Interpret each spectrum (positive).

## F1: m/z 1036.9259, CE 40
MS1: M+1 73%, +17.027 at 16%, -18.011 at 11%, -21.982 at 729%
strong (>30%): 79.0551 [C6H7+] 81.0707 [C6H9+] 91.0550 [C7H7+] 93.0706 [C7H9+] 95.0863 [C7H11+] 689.6457
medium (5-30%): 83.0863 [C6H11+] 97.1018 [C7H13+] 105.0705 [C8H9+] 107.0864 [C8H11+] 109.1017 [C8H13+] 121.1015 [C9H13+] 131.0857 [C10H11+] 313.2495 625.5232 [C41H69O4+] 687.6316 [C45H83O4+] 715.6600 737.6457
Result: The ion is C67H122NO6+. Class: Glycerolipids. Confidence 0.99. It comes off at 12.0 min.

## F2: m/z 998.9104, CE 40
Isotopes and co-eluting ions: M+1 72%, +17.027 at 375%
strong (>30%): 69.0708 [C5H9+] 79.0551 [C6H7+] 81.0707 [C6H9+] 83.0862 [C6H11+] 91.0550 [C7H7+] 93.0706 [C7H9+] 95.0863 [C7H11+] 97.1018 [C7H13+] 107.0861 [C8H11+] 109.1018 [C8H13+] 121.1016 [C9H13+] 675.6300 687.6323 [C45H83O4+] 701.6480 [C46H85O4+]
medium (5-30%): 71.0864 [C5H11+] 301.7971 699.6304 727.6653 [C48H87O4+]
Result: Ion formula probably C64H120NO6+. Confidence 0.77. It comes off at 11.9 min.

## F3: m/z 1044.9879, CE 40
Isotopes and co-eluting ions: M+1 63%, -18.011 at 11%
strong (>30%): 102.1284
medium (5-30%): 74.0973 85.1020 [C6H13+]
Result: Ion formula probably C67H130NO6+. Confidence 0.72. It comes off at 11.9 min.

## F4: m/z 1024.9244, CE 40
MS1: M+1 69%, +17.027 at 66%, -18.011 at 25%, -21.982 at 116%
strong (>30%): 79.0551 [C6H7+] 81.0707 [C6H9+] 83.0865 [C6H11+] 91.0550 [C7H7+] 93.0706 [C7H9+] 95.0863 [C7H11+] 105.0705 [C8H9+] 107.0861 [C8H11+] 109.1018 [C8H13+] 121.1016 [C9H13+] 701.6443 715.6609
medium (5-30%): 71.0864 [C5H11+] 97.1019 [C7H13+] 131.0864 [C10H11+] 135.1163 675.6297 753.6661 [C49H87NO4+•]
Result: Ion formula probably C66H122NO6+. Confidence 0.70. It comes off at 12.0 min.

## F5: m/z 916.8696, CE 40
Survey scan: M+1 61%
strong (>30%): 71.0864 [C5H11+] 85.1020 [C6H13+] 565.5563 643.6042
medium (5-30%): 67.0551 [C5H7+] 69.0708 [C5H9+] 81.0707 [C6H9+] 83.0863 [C6H11+] 93.0707 [C7H9+] 95.0862 [C7H11+] 561.5260 [C37H69O3+] 563.5403 591.5724 615.5716 617.5892 [C41H77O3+] 619.6036 629.5508 657.5824
Result: The ion is C59H114NO5+. Class: Glycerolipids. Confidence 0.93. It comes off at 11.9 min.

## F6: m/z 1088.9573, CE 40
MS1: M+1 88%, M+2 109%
strong (>30%): 79.0551 [C6H7+] 81.0707 [C6H9+] 91.0550 [C7H7+] 93.0707 [C7H9+] 95.0862 [C7H11+] 105.0706 [C8H9+] 121.1017 [C9H13+] 677.5512 715.6612 789.6752
medium (5-30%): 83.0863 [C6H11+] 97.1017 [C7H13+] 107.0862 [C8H11+] 109.1017 [C8H13+] 117.0705 [C9H9+] 119.0861 [C9H11+] 131.0859 [C10H11+] 135.1171 [C10H15+]
Result: Ion formula probably C71H126NO6+. Confidence 0.85. It comes off at 11.9 min.

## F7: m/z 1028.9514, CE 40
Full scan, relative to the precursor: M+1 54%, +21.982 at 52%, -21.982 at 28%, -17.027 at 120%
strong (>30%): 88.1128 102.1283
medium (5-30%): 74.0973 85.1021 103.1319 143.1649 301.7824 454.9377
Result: Ion formula probably C66H124NO6+. What was isolated is the M+2 isotope of that ion. Confidence 0.84. It comes off at 11.9 min.

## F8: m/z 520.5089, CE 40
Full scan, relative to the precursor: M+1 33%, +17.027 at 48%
strong (>30%): 264.2691 280.2632 502.4996 520.5105 [C34H66NO2+ precursor]
medium (5-30%): 55.0551 [C4H7+] 57.0708 [C4H9+] 67.0551 [C5H7+] 69.0709 [C5H9+] 79.0552 [C6H7+] 81.0707 [C6H9+] 82.0658 [C5H8N+] 83.0866 [C6H11+] 93.0706 [C7H9+] 95.0862 [C7H11+] 102.1286 [C6H16N+] 252.2696 [C17H34N+] 282.2796 301.7972
Result: The ion is C34H66NO2+. Confidence 0.99. It comes off at 11.9 min.

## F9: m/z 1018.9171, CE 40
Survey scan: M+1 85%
strong (>30%): 71.0864 [C5H11+] 83.0864 [C6H11+] 85.1020 [C6H13+] 88.1128 673.6503
medium (5-30%): 79.0551 [C6H7+] 81.0708 [C6H9+] 91.0550 [C7H7+] 93.0707 [C7H9+] 95.0862 [C7H11+] 97.1020 [C7H13+] 102.1285 105.0706 [C8H9+] 109.1019 [C8H13+] 121.1013 [C9H13+] 131.0859 [C10H11+] 311.2374 609.5247
Result: Ion formula probably C67H120NO5+. Confidence 0.68. It comes off at 11.9 min.

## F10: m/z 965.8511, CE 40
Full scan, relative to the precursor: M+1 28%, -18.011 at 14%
strong (>30%): 965.8519 [C61H114NaO6+ precursor]
medium (5-30%): 67.0551 [C5H7+] 69.0708 [C5H9+] 81.0708 [C6H9+] 83.0864 [C6H11+] 95.0864 [C7H11+]
weak (<5%): 71.0865 [C5H11+] 79.0552 [C6H7+] 85.1021 [C6H13+] 88.1131 93.0707 [C7H9+] 97.1021 [C7H13+] 102.1287 109.1020 [C8H13+] 121.1018 [C9H13+] 599.5027 683.5930 709.6142 [C45H82NaO4+]
Result: Ion formula probably C61H114NaO6+. It comes off at 11.9 min.

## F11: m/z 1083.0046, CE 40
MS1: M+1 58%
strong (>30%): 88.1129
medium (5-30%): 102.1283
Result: By mass alone: 102.1283 C6H16N+, 88.1129 C5H14N+. It comes off at 11.9 min.

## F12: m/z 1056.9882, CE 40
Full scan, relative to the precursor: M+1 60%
strong (>30%): 102.1284
medium (5-30%): 85.1021 [C6H13+] 88.1129 210.1104
Result: Ion formula probably C68H130NO6+. This scan alone may not settle the call. Confidence 0.86. It comes off at 11.8 min.

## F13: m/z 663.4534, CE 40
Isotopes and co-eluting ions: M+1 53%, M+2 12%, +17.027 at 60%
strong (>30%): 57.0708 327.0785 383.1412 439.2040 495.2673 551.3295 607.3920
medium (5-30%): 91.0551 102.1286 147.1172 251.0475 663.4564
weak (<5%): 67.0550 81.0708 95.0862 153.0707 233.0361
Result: By mass alone: 102.1286 C6H16N+, 91.0551 C7H7+, 57.0708 C4H9+. Tentative formulas, best first: C44H59N2O3+, score 0.11. It comes off at 11.9 min.

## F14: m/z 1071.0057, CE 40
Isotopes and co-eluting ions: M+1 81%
strong (>30%): 102.1284
medium (5-30%): 85.1020 [C6H13+]
Result: Ion formula probably C69H132NO6+. Class: Glycerolipids. Confidence 0.72. It comes off at 12.0 min.

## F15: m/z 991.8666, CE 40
strong (>30%): 991.8683 [C63H116NaO6+ precursor]
medium (5-30%): 69.0708 [C5H9+] 81.0708 [C6H9+] 83.0864 [C6H11+] 88.1129 95.0862 [C7H11+]
weak (<5%): 74.0973 79.0551 [C6H7+] 93.0706 [C7H9+] 97.1019 [C7H13+] 102.1285 107.0862 [C8H11+] 109.1017 [C8H13+] 121.1020 [C9H13+] 135.1172 [C10H15+] 301.7841 625.5192 [C39H70NaO4+] 709.6147 [C45H82NaO4+]
Result: Ion formula probably C63H116NaO6+. Confidence 0.54. It comes off at 11.9 min.

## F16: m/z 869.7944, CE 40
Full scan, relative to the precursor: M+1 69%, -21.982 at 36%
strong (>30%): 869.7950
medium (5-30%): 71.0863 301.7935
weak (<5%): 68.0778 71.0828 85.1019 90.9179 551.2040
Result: Ion formula probably C55H106NaO5+. Another ion of the same compound would help confirm this. It comes off at 11.9 min.

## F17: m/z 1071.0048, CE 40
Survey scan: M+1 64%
strong (>30%): 102.1284
medium (5-30%): 85.1020 [C6H13+]
Result: Ion formula probably C69H132NO6+. Confidence 0.72. It comes off at 11.9 min.

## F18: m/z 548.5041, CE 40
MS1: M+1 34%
strong (>30%): 107.0498 [C7H7O+] 149.0601 [C9H9O2+]
medium (5-30%): 57.0709 [C4H9+] 71.0866 [C5H11+] 163.1122 [C11H15O+] 167.0706 [C9H11O3+] 419.3523
weak (<5%): 301.7712 301.8142
Result: Likely Irganox 1076, CCCCCCCCCCCCCCCCCCOC(=O)CCc1cc(C(C)(C)C)c(O)c(C(C)(C)C)c1 or a close isomer (C35H62O3, [M+NH4]+). Confidence 0.78. It comes off at 11.9 min.
Chance of each structure for C35H62O3 [M+NH4]+: Irganox 1076, CCCCCCCCCCCCCCCCCCOC(=O)CCc1cc(C(C)(C)C)c(O)c(C(C)(C)C)c1, p=0.78 | none of these, p=0.22

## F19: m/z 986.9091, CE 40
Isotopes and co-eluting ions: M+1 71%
strong (>30%): 69.0707 [C5H9+] 81.0707 [C6H9+] 95.0862 [C7H11+] 603.5356 687.6296
medium (5-30%): 71.0864 [C5H11+] 79.0550 [C6H7+] 83.0863 [C6H11+] 88.1128 93.0706 [C7H9+] 97.1019 [C7H13+] 109.1017 [C8H13+] 121.1016 [C9H13+] 135.1171 [C10H15+] 575.5045 577.5200 713.6451 715.6608
Result: The ion is C63H120NO6+. Class: Glycerolipids. Confidence 1.00. It comes off at 11.9 min.

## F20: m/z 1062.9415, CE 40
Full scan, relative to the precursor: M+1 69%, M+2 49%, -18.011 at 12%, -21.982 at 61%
strong (>30%): 79.0551 [C6H7+] 81.0707 [C6H9+] 91.0550 [C7H7+] 93.0707 [C7H9+] 95.0863 [C7H11+] 651.5366 689.6451 715.6609
medium (5-30%): 83.0864 [C6H11+] 97.1019 [C7H13+] 105.0705 [C8H9+] 107.0862 [C8H11+] 109.1018 [C8H13+] 117.0704 [C9H9+] 119.0860 [C9H11+] 121.1017 [C9H13+] 131.0858 [C10H11+] 763.6606
Result: The ion is C69H124NO6+. Class: Glycerolipids. Confidence 0.93. It comes off at 11.9 min.

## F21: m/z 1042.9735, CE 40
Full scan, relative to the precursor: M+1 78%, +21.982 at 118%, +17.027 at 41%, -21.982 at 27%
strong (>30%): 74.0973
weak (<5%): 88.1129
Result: Ion formula probably C67H128NO6+. Class: Glycerolipids. Confidence 0.83. It comes off at 12.0 min.

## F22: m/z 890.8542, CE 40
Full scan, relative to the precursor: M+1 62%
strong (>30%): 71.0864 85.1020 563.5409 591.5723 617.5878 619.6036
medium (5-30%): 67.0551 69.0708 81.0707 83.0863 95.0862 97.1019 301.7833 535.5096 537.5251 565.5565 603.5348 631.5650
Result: Ion formula probably C57H112NO5+. It comes off at 11.9 min.

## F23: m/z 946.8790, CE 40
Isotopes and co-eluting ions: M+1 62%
strong (>30%): 67.0551 [C5H7+] 69.0708 [C5H9+] 74.0973 81.0707 [C6H9+] 83.0863 [C6H11+] 95.0863 [C7H11+] 547.4731 647.5984 673.6152 [C44H81O4+] 675.6298
medium (5-30%): 71.0864 [C5H11+] 93.0707 [C7H9+] 97.1019 [C7H13+] 109.1018 [C8H13+] 121.1016 [C9H13+] 549.4891 575.5046 661.6140
Result: The ion is C60H116NO6+. Confidence 0.98. It comes off at 11.9 min.

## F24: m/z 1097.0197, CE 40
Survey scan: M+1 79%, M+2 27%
strong (>30%): 102.1284
medium (5-30%): 85.1020 [C6H13+]
Result: Ion formula probably C71H134NO6+. Confidence 0.56. It comes off at 11.9 min.

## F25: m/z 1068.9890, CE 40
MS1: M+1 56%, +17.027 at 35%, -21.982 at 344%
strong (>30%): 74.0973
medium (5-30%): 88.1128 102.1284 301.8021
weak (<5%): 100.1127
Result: Ion formula probably C69H130NO6+. Confidence 0.73. It comes off at 11.9 min.

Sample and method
Organism: Homo sapiens; Rickettsia parkeri
Acquired on: Thermo Q Exactive HF hybrid Orbitrap
Study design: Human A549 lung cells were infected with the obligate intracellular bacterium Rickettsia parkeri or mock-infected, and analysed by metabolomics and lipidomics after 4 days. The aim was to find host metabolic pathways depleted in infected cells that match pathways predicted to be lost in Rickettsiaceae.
Sample: treatment: Rickettsia parkeri infection; strain: A549; material: A549 cells; time: 4 days
Dataset: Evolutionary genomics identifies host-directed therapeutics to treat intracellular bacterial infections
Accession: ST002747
